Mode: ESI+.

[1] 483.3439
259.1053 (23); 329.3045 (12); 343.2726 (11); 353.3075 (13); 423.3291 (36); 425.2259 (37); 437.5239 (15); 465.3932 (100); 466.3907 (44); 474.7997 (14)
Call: Ion formula probably C29H48NaO4+. Another ion of the same compound would help confirm this. Eluted at 79.0 min.

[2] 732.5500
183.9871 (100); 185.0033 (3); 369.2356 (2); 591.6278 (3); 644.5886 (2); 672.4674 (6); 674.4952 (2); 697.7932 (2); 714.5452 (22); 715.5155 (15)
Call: Tentative formulas, best first: C40H79NO8P+ (57% of fragment height). Eluted at 88.3 min.

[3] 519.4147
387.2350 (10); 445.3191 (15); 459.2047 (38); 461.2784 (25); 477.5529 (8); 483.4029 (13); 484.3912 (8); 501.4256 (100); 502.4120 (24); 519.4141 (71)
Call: Ion formula probably C31H55N2O4+. A better scan would help confirm this. Some main peaks are unassigned, so the spectrum may be mixed. Eluted at 80.3 min.

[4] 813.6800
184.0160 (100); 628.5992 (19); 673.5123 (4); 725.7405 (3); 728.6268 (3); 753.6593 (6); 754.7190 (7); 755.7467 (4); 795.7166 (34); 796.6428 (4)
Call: A weak lead: SM 42:2;O2, C47H93N2O6P, [M+H]+. A better scan would help confirm this. Eluted at 87.7 min.
Annotated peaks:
184.0160 C7H7NO3P+

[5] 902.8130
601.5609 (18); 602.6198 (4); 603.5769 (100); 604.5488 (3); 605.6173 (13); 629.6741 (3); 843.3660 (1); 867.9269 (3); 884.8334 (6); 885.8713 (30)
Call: Ion formula probably C57H108NO6+. Eluted at 77.6 min.

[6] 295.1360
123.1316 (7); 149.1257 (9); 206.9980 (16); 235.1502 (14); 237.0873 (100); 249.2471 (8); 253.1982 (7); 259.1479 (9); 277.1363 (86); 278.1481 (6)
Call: Reads as siloxane background ion. A better scan would help confirm this. Eluted at 77.7 min.

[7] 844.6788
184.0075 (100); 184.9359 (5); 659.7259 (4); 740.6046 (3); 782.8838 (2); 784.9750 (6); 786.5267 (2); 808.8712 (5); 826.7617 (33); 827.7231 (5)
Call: Ion formula probably C48H95NO8P+. A better scan would help confirm this. Eluted at 78.0 min.

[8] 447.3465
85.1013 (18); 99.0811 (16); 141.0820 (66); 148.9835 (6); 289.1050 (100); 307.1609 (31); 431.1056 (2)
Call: Ion formula probably C28H47O4+. A better scan would help confirm this. Some main peaks are unassigned, so the spectrum may be mixed. Eluted at 88.7 min.

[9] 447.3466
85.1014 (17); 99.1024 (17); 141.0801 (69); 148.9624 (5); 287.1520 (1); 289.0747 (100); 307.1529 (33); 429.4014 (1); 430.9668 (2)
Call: Ion formula probably C28H47O4+. A better scan would help confirm this. Some main peaks are unassigned, so the spectrum may be mixed. Eluted at 77.4 min.

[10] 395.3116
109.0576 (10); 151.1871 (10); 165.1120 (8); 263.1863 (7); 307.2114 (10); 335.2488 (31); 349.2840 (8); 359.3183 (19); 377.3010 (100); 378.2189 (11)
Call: Precursor loses H2O to 377.3010. Eluted at 87.6 min.

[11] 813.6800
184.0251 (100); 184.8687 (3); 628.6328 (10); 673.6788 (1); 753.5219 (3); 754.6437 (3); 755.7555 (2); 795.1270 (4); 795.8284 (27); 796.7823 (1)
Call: Ion formula probably C47H94N2O6P+. Eluted at 78.5 min.

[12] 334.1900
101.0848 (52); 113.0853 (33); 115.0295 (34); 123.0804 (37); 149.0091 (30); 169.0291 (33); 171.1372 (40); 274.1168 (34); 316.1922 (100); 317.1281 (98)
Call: Fragments with one fitting formula: 123.0804 C8H11O+. Eluted at 77.6 min.

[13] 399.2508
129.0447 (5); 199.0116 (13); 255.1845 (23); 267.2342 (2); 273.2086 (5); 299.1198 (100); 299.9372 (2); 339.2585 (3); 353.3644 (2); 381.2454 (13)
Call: Ion formula C18H40O7P+; adduct and structure open. A better scan would help confirm this. Some main peaks are unassigned, so the spectrum may be mixed. Eluted at 86.6 min.

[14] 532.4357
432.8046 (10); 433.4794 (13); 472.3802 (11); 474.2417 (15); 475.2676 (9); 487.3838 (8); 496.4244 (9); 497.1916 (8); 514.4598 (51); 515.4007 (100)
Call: Ion formula probably C33H58NO4+. Eluted at 89.4 min.

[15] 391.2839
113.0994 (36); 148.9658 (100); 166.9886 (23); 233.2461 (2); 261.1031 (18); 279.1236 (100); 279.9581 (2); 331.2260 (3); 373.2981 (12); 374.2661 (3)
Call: Ion formula probably C24H39O4+. Another ion of the same compound would help confirm this. Some main peaks are unassigned, so the spectrum may be mixed. Eluted at 87.4 min.

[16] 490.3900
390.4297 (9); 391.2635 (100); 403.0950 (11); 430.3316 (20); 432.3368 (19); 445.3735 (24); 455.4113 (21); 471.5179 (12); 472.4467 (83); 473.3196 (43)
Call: Ion formula probably C30H52NO4+. A better scan would help confirm this. Some main peaks are unassigned, so the spectrum may be mixed. Eluted at 78.8 min.

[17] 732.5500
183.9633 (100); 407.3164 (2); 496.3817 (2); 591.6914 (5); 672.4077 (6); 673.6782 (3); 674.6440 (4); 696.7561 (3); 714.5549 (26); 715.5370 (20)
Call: Tentative formulas, best first: C40H79NO8P+ (42% of fragment height). Eluted at 84.2 min.

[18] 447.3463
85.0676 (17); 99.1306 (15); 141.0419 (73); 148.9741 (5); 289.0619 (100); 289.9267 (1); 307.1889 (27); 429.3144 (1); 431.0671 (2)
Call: Likely formula C28H46O4 ([M+H]+, ion C28H47O4+). Some main peaks are unassigned, so the spectrum may be mixed. Eluted at 83.5 min.

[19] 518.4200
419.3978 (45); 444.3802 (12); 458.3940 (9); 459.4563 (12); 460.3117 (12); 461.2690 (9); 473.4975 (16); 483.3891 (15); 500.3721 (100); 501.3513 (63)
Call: Ion formula probably C32H56NO4+. Eluted at 81.2 min.

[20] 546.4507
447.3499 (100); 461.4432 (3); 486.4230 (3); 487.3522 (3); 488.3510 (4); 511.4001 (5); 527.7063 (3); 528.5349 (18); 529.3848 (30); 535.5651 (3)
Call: Ion formula probably C34H60NO4+. Eluted at 86.0 min.

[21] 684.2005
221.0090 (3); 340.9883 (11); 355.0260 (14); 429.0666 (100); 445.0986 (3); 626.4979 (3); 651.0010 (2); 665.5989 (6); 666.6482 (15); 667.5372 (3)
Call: Reads as siloxane background ion. A better scan would help confirm this. Eluted at 78.2 min.

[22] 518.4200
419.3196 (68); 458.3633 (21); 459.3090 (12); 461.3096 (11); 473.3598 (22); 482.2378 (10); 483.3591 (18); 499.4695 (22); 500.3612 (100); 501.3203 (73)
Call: Ion formula probably C32H56NO4+. Eluted at 79.2 min.

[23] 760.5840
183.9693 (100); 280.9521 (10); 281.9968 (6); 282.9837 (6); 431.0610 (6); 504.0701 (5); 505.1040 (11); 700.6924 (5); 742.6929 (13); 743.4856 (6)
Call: Ion formula C42H83NO8P+; adduct and structure open. A better scan would help confirm this. Some main peaks are unassigned, so the spectrum may be mixed. Eluted at 88.8 min.

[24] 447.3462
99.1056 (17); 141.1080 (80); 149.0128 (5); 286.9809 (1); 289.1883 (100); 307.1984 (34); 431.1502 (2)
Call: Ion formula probably C28H47O4+. A better scan would help confirm this. Some main peaks are unassigned, so the spectrum may be mixed. Eluted at 78.4 min.

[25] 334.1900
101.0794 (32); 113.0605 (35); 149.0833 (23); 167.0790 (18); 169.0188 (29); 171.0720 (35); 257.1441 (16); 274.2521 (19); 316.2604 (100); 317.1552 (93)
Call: Unassigned. Eluted at 79.4 min.

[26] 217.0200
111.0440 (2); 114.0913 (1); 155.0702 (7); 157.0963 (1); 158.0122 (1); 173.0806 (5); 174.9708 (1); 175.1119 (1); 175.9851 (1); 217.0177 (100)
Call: Not annotated. Eluted at 86.4 min.

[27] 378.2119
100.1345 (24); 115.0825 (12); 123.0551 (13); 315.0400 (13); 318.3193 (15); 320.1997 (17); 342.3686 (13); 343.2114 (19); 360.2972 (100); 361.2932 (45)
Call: Fragments with one fitting formula: 123.0551 C6H7N2O+. Eluted at 77.6 min.

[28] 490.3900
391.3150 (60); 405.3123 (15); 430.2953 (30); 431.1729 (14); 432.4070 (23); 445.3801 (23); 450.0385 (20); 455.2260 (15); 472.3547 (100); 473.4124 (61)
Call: Ion formula probably C30H52NO4+. A better scan would help confirm this. Eluted at 90.1 min.

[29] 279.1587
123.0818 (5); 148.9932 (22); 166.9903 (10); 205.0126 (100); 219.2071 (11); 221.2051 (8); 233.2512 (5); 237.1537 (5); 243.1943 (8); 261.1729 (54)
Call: Ion formula C16H23O4+; adduct and structure open. A better scan would help confirm this. Some main peaks are unassigned, so the spectrum may be mixed. Eluted at 90.0 min.

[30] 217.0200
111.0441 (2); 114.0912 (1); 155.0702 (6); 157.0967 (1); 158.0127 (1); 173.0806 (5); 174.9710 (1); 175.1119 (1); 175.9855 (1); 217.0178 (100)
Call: No annotation. Eluted at 88.5 min.

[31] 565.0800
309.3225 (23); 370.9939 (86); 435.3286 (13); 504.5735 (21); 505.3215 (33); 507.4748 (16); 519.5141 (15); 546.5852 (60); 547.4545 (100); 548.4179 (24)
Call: Ion formula probably C16H27N2O16P2+. A better scan would help confirm this. Eluted at 80.2 min.

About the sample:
Organism: Mus musculus
Acquired on: LTQ Orbitrap Velos
Preparation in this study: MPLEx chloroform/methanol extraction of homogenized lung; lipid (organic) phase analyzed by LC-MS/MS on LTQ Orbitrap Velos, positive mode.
Time: 7 days
Method: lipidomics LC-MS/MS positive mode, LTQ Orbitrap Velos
Material: lung
Dataset: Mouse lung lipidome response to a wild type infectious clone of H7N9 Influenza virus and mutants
